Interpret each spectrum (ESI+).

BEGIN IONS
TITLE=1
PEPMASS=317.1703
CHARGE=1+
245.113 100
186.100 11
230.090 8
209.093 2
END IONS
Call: No confident formula. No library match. Observed at 1.1 min.

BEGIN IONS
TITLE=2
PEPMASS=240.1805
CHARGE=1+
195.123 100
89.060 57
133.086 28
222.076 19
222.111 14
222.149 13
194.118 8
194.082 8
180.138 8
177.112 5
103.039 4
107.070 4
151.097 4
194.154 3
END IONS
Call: No confident formula. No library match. Observed at 1.6 min.

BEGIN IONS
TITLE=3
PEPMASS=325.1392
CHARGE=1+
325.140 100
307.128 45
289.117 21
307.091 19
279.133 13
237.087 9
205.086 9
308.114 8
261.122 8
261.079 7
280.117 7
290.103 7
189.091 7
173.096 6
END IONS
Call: No confident formula. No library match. Observed at 1.9 min.

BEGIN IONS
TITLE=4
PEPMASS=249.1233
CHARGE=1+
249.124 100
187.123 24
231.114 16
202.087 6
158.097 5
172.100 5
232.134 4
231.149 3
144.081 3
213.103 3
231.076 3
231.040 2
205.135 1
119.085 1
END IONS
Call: By mass alone: 158.097 C11H12N+, 144.081 C10H10N+, 119.085 C9H11+. No confident formula. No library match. Observed at 1.8 min.

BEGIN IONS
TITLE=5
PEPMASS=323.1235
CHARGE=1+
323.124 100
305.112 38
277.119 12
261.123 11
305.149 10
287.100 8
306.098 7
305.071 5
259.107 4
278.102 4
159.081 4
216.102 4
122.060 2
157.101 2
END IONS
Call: By mass alone: 122.060 C7H8NO+. No confident formula. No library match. Observed at 1.9 min.

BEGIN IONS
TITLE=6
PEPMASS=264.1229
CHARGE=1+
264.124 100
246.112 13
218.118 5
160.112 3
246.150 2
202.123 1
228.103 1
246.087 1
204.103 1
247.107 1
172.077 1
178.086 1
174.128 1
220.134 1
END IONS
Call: By mass alone: 174.128 C12H16N+, 160.112 C11H14N+. No confident formula. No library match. Observed at 1.8 min.

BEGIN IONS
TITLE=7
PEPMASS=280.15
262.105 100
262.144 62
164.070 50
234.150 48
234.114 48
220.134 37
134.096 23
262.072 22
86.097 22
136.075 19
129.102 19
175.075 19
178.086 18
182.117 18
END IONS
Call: By mass alone: 86.097 C5H12N+. No confident formula. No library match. Observed at 1.8 min.

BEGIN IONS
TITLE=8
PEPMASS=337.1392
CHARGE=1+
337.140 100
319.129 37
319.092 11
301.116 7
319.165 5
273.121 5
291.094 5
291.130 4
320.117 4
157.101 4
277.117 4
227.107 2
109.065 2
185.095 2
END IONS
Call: By mass alone: 109.065 C7H9O+. No confident formula. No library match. Observed at 1.9 min.

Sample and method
Source given for the study: environmental samples
MS platform: Q Exactive
Material: seawater dissolved organic matter
Method: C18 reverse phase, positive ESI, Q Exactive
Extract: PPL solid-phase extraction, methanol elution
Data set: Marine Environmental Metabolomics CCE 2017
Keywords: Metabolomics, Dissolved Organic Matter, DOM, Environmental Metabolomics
